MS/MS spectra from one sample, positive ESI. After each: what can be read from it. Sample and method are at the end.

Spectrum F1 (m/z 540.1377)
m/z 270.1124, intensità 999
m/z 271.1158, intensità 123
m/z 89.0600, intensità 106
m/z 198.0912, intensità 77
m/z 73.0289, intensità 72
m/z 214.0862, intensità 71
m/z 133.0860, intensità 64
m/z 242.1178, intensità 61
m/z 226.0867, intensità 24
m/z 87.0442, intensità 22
By mass alone: 89.0600 C4H9O2+, 73.0289 C3H5O2+. Ranked ion formulas (unconfirmed): C23H26NO14+ (score 0.20, explains 82%). It comes off at 2.8 min.

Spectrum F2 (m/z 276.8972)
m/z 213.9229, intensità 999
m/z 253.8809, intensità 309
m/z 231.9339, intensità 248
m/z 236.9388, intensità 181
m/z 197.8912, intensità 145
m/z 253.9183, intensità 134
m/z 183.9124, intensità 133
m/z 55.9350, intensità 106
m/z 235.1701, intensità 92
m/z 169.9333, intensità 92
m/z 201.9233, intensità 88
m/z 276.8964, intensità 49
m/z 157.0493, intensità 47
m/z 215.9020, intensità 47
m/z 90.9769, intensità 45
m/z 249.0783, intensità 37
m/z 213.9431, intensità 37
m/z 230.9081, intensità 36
Reads as inorganic or metal-containing ion. It comes off at 2.9 min.

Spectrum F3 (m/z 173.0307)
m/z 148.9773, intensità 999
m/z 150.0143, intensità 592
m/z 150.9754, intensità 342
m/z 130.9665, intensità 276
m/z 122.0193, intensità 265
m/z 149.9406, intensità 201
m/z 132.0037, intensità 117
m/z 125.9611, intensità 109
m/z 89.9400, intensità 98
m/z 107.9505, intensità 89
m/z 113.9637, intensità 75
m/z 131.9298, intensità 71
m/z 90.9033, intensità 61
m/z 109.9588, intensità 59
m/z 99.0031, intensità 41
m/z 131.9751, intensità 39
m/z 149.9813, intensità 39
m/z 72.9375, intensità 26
Reads as inorganic or metal-containing ion. It comes off at 2.9 min.

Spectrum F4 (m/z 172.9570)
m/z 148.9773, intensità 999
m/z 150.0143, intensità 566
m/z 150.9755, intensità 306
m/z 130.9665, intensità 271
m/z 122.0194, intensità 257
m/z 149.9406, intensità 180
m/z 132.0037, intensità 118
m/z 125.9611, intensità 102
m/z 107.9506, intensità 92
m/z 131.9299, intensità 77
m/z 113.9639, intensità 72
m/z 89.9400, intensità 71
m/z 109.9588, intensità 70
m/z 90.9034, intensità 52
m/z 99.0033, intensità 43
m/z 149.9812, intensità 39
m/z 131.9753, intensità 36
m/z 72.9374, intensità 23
Reads as inorganic or metal-containing ion. It comes off at 3.0 min.

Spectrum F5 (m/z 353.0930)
m/z 353.0919, intensità 999 [C14H17N4O5S+ precursor]
m/z 156.0770, intensità 333 [C6H10N3O2+]
m/z 230.1395, intensità 262
m/z 155.0690, intensità 231
m/z 198.0224, intensità 128 [C8H8NO3S+]
m/z 134.0602, intensità 119 [C8H8NO+]
m/z 248.9016, intensità 117
m/z 287.1137, intensità 82 [C14H15N4O3+ (H2O2S lost)]
m/z 154.0610, intensità 81 [C6H8N3O2+]
m/z 308.1480, intensità 70
m/z 266.9107, intensità 68
m/z 84.9599, intensità 63
m/z 290.1519, intensità 58
Tentatively COc1cc(NS(=O)(=O)c2ccc(NC(C)=O)cc2)nc(OC)n1 or a related isomer (C14H16N4O5S, [M+H]+). It comes off at 3.2 min.
Possible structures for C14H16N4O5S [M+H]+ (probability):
- COc1cc(NS(=O)(=O)c2ccc(NC(C)=O)cc2)nc(OC)n1: 34%
- N4-Acetylsulfadimethoxine, COc1cc(OC)nc(NS(=O)(=O)c2ccc(NC(C)=O)cc2)n1: 13%
- N4-Acetylsulfadoxine, COc1ncnc(NS(=O)(=O)c2ccc(NC(C)=O)cc2)c1OC: 7%
- none of these: 46%

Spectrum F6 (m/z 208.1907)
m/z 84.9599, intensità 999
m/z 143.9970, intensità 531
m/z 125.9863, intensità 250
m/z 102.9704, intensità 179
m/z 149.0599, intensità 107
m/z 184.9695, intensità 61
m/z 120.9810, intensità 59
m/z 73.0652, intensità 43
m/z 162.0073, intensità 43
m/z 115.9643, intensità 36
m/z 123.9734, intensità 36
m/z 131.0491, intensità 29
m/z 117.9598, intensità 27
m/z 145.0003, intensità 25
Ion formula probably C10H26NO3+. This spectrum alone may not be enough to confirm it. Some main peaks are unassigned, so the spectrum may be mixed. It comes off at 3.2 min.

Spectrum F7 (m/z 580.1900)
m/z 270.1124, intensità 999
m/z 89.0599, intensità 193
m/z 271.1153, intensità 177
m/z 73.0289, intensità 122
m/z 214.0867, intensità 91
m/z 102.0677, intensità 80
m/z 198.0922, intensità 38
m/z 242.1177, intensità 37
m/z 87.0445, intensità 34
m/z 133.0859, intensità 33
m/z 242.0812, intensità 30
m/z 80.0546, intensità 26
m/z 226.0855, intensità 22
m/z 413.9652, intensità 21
By mass alone: 89.0599 C4H9O2+, 73.0289 C3H5O2+. Commonly read as 89.0599 (polyethylene glycol unit), though other structures fit. It comes off at 3.3 min.

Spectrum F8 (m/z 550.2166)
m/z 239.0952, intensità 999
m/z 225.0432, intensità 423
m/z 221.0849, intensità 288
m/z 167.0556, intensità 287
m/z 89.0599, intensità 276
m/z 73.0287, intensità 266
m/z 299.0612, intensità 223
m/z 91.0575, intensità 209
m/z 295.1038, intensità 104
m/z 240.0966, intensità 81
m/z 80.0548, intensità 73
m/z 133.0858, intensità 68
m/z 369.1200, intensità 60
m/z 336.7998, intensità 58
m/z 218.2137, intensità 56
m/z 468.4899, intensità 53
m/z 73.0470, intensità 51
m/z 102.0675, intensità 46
Reads as siloxane background ion. It comes off at 3.3 min.

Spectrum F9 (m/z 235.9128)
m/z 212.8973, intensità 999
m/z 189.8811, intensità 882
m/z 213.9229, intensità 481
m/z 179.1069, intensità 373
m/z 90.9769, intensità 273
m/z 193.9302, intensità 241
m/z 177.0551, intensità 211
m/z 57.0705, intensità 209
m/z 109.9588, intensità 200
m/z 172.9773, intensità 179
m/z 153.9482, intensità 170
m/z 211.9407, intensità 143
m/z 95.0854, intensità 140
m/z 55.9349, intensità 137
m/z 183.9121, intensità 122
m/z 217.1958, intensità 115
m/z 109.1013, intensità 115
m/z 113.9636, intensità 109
Reads as inorganic or metal-containing ion. It comes off at 3.5 min.

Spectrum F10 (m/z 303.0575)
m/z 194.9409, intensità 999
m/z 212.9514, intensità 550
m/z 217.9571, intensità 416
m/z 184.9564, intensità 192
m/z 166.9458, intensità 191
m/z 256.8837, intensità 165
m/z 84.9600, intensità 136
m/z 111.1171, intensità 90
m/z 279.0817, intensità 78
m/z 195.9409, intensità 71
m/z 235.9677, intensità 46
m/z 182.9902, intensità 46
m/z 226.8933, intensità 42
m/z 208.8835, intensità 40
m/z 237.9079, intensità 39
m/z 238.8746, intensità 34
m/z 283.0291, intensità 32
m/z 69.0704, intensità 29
Reads as inorganic or metal-containing ion. It comes off at 3.6 min.

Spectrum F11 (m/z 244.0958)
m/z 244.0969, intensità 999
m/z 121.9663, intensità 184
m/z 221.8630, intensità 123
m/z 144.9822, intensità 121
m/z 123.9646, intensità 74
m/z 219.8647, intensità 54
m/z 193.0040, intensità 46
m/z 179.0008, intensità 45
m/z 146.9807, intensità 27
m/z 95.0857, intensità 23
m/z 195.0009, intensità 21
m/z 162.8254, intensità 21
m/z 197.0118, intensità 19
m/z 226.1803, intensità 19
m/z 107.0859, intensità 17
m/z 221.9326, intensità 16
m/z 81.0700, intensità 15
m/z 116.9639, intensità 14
Ion formula probably C12H15NNaO3+. Another ion of the same compound would help confirm this. It comes off at 3.7 min.

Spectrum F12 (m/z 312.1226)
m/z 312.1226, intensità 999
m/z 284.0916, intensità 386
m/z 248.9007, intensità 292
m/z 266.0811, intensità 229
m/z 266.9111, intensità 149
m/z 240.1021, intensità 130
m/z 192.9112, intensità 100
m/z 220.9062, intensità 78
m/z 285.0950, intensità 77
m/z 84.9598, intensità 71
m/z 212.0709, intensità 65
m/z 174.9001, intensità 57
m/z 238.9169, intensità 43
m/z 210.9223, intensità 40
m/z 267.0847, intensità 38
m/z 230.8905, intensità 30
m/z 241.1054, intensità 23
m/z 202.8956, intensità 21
Composition C18H18NO4+; not identified further. It comes off at 3.7 min.

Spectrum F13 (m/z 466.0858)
m/z 466.0847, intensità 999 [C18H20N5O6S2+ precursor]
m/z 156.0114, intensità 799 [C6H6NO2S+ (piece *S(=O)(=O)c1ccc(N)cc1)]
m/z 156.0772, intensità 679 [C6H10N3O2+ (piece *Nc1cc(OC)nc(OC)n1)]
m/z 155.0692, intensità 311
m/z 243.0883, intensità 232
m/z 310.0730, intensità 201
m/z 108.0445, intensità 150 [C6H6NO+]
m/z 140.0683, intensità 128
m/z 154.0612, intensità 118 [C6H8N3O2+ (piece *Nc1cc(OC)nc(OC)n1)]
m/z 218.0231, intensità 73
m/z 329.0253, intensità 64
m/z 245.1023, intensità 62
m/z 69.0339, intensità 59 [C4H5O+]
m/z 183.0919, intensità 47
m/z 246.1104, intensità 43
m/z 170.0275, intensità 36 [C7H8NO2S+]
m/z 178.0174, intensità 33
m/z 247.0549, intensità 32
Likely COc1cc(NS(=O)(=O)c2ccc(NS(=O)(=O)c3ccc(N)cc3)cc2)nc(OC)n1 (C18H19N5O6S2, [M+H]+). Class: Benzene and substituted derivatives. It comes off at 3.7 min.
Possible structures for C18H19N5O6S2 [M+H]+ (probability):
- COc1cc(NS(=O)(=O)c2ccc(NS(=O)(=O)c3ccc(N)cc3)cc2)nc(OC)n1: 74%
- none of these: 26%

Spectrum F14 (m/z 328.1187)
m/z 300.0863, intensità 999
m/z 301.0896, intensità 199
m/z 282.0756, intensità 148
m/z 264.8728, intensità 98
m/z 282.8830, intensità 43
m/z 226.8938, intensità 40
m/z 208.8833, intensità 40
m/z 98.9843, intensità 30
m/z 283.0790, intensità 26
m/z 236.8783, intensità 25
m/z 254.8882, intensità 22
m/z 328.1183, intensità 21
Losses from the precursor: C2H4 to 300.0863, C2H6O to 282.0756. Ranked ion formulas (unconfirmed): C18H18NO5+ (score 0.37, explains 41%). It comes off at 3.7 min.

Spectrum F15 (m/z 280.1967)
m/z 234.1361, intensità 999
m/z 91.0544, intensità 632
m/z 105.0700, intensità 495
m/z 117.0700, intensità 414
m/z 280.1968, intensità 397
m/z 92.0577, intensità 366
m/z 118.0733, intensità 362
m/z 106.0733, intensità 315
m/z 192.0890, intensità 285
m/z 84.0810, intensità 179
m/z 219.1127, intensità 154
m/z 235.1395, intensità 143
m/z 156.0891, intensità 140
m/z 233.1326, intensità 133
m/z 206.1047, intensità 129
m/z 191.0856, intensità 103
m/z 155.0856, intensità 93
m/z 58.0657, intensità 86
By mass alone: 58.0657 C3H8N+. It comes off at 3.7 min.

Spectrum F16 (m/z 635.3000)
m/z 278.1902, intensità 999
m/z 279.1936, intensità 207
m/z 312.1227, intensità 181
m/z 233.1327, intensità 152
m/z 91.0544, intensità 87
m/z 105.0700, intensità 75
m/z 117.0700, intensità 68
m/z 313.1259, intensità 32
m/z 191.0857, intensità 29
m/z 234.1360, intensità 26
By mass alone: 117.0700 C9H9+, 105.0700 C8H9+, 91.0544 C7H7+. It comes off at 3.8 min.

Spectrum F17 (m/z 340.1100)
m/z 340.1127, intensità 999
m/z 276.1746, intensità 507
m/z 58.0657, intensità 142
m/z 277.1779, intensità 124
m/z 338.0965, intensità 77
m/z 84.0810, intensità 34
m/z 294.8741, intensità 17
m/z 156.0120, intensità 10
By mass alone: 84.0810 C5H10N+, 58.0657 C3H8N+. It comes off at 3.8 min.

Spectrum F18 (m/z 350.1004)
m/z 350.0999, intensità 999 [C18H17NNaO5+ precursor]
m/z 268.0618, intensità 181 [C15H10NO4+ (C3H7NaO lost)]
m/z 149.0237, intensità 55 [C8H5O3+]
m/z 305.1278, intensità 53
m/z 287.1158, intensità 41
m/z 57.0704, intensità 38 [C4H9+]
m/z 309.0865, intensità 37
m/z 145.1009, intensità 36 [C11H13+]
m/z 168.9398, intensità 31
m/z 261.1401, intensità 31
m/z 95.0858, intensità 27 [C7H11+]
m/z 84.9602, intensità 26
m/z 56.9508, intensità 23
Ion C18H17NNaO5+, likely [M+Na]+ of C18H17NO5; structure open. Another ion of the same compound would help confirm this. It comes off at 3.9 min.

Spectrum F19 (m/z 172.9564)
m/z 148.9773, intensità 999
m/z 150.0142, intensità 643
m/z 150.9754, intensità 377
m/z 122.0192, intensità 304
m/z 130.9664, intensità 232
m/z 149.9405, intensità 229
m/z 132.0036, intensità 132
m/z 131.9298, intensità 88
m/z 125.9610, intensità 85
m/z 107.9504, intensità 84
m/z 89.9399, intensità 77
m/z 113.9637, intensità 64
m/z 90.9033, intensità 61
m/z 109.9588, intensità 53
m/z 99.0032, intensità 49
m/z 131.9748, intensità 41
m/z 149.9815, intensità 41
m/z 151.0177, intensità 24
Reads as inorganic or metal-containing ion. It comes off at 4.0 min.

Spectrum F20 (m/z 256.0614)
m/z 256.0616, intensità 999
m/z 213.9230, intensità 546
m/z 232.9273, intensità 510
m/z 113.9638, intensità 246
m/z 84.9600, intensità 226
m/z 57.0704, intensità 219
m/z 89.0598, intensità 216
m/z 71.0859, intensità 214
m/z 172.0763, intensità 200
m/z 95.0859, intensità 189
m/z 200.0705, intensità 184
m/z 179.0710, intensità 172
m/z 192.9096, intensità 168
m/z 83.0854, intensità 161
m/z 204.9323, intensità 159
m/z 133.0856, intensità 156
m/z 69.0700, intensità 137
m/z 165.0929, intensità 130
By mass alone: 89.0598 C4H9O2+, 83.0854 C6H11+. Commonly read as 89.0598 (polyethylene glycol unit), though other structures fit. It comes off at 4.1 min.

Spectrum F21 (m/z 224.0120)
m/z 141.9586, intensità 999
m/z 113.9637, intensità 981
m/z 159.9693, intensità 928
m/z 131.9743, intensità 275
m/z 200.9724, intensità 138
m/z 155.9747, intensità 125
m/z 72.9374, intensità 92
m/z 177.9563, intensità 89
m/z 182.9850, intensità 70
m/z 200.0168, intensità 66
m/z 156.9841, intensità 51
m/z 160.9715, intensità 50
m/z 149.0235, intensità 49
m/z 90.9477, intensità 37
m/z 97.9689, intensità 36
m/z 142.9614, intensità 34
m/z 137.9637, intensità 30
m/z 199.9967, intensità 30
Reads as inorganic or metal-containing ion. It comes off at 4.1 min.

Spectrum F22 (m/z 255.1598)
m/z 195.1379, intensità 999 [C12H19O2+ (C2H4O2 lost)]
m/z 196.1412, intensità 167
m/z 109.1012, intensità 157 [C8H13+]
m/z 139.0755, intensità 129 [C8H11O2+]
m/z 149.1327, intensità 120 [C11H17+]
m/z 255.1588, intensità 115 [C14H23O4+ precursor]
m/z 57.0704, intensità 108 [C4H9+]
m/z 151.1485, intensità 100 [C11H19+]
m/z 137.0961, intensità 65 [C9H13O+]
m/z 95.0857, intensità 59 [C7H11+]
m/z 213.9225, intensità 58
m/z 232.9272, intensità 54
m/z 167.1437, intensità 52 [C11H19O+ (C3H4O3 lost)]
m/z 135.0805, intensità 50 [C9H11O+]
m/z 193.1590, intensità 42 [C13H21O+ (CH2O3 lost)]
m/z 191.1434, intensità 38
m/z 125.0963, intensità 35
m/z 83.0857, intensità 33
Ion C14H23O4+, likely [M+H]+ of C14H22O4; structure open. It comes off at 4.2 min.

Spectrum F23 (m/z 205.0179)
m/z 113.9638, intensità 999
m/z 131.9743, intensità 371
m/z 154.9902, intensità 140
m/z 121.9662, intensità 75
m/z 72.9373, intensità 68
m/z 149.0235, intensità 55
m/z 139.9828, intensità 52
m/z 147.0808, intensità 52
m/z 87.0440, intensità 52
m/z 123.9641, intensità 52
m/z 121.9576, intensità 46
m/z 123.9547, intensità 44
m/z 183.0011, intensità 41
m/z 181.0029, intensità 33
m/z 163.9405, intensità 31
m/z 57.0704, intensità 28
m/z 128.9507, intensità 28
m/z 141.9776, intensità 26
Reads as inorganic or metal-containing ion. It comes off at 4.2 min.

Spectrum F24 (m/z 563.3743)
m/z 563.3760, intensità 999 [C27H56NaO10+ precursor]
m/z 89.0598, intensità 271 [C4H9O2+ (piece *COC(C)CO)]
m/z 133.0861, intensità 102 [C6H13O3+]
m/z 488.6613, intensità 63
m/z 473.7873, intensità 58
m/z 73.0289, intensità 51 [C3H5O2+]
Likely PPG (9), CC(O)COC(C)COC(C)COC(C)COC(C)COC(C)COC(C)COC(C)COC(C)CO (C27H56O10, [M+Na]+). Another ion of the same compound would help confirm this. It comes off at 4.3 min.

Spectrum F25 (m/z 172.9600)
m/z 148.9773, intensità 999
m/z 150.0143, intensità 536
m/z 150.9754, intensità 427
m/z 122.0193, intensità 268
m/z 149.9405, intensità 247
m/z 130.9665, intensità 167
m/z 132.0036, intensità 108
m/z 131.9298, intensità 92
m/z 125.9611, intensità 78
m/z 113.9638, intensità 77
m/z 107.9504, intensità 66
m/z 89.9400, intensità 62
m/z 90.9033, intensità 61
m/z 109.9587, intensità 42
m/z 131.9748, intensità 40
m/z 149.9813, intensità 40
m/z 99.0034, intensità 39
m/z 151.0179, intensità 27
Reads as inorganic or metal-containing ion. It comes off at 4.4 min.

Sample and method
Instrument: Q Exactive
Study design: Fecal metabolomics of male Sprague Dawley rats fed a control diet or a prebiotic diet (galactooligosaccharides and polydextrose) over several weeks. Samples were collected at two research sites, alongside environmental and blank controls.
Sample: run type: standard; material: sulfa drug standard mix (sulfamethazine, sulfamethizole, sulfachloropyridazine, amitriptyline, coumarin 314)
Data set: ONR RatStudy
Tags: Sleep Deprivation
Repository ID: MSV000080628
